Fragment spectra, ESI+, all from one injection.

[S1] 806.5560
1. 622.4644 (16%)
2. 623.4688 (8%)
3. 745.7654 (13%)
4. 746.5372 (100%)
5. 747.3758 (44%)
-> Composition C44H80NNaO8P+; not identified further. The selected precursor is its M+2 isotope peak. RT 18.7 min.

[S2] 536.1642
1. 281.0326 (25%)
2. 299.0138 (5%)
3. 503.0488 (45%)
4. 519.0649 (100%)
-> Likely siloxane background ion. A better scan would help confirm this. (p = 0.93). RT 18.5 min.

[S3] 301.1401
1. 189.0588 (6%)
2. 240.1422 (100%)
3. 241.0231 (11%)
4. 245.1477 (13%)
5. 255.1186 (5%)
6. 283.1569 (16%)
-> Tentative composition C16H22NaO4+. A better scan would help confirm this. RT 18.0 min.

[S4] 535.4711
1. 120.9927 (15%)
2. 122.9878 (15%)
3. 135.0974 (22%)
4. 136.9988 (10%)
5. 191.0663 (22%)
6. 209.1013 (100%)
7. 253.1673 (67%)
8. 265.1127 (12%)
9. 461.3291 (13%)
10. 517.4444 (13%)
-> Composition C34H63O4+; not identified further. A better scan would help confirm this. Much of the strong signal is not assigned to this ion. RT 18.0 min.

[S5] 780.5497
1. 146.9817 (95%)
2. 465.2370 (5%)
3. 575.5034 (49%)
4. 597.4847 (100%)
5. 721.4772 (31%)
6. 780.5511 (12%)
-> Likely formula C42H80NO8P ([M+Na]+, ion C42H80NNaO8P+). (p = 0.83). RT 19.0 min.
Annotated peaks: 146.9817 = C2H5NaO4P+; 465.2370 = C23H39NaO6P+; 721.4772 = C39H71NaO8P+ (loss of C3H9N); 780.5511 = C42H80NNaO8P+ (precursor)

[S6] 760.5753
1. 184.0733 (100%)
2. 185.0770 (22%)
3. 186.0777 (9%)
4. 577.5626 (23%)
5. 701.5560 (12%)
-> Tentative composition C42H81NO8P+. The selected precursor is its M+2 isotope peak. (p = 0.63). RT 19.1 min.

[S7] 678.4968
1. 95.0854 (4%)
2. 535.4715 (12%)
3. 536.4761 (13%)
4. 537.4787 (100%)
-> Tentative composition C36H71NO8P+. The selected precursor is its M+2 isotope peak. (p = 0.73). RT 18.0 min.

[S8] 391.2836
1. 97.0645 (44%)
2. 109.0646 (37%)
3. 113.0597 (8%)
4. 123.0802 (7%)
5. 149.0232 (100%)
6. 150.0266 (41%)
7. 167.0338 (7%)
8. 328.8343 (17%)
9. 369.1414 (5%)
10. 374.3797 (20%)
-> Likely formula C24H38O4 ([M+H]+, ion C24H39O4+). (p = 0.81). RT 17.7 min.
Annotated peaks: 97.0645 = C6H9O+; 109.0646 = C7H9O+; 113.0597 = C6H9O2+; 123.0802 = C8H11O+; 149.0232 = C8H5O3+; 167.0338 = C8H7O4+

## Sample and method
Organism: Homo sapiens
Mass spectrometer: LTQ Velos ETD
Run details: material: cerebrospinal fluid; clinical group: undiagnosed disease patient or family member; method: lipidomics LC-MS/MS positive mode
Project: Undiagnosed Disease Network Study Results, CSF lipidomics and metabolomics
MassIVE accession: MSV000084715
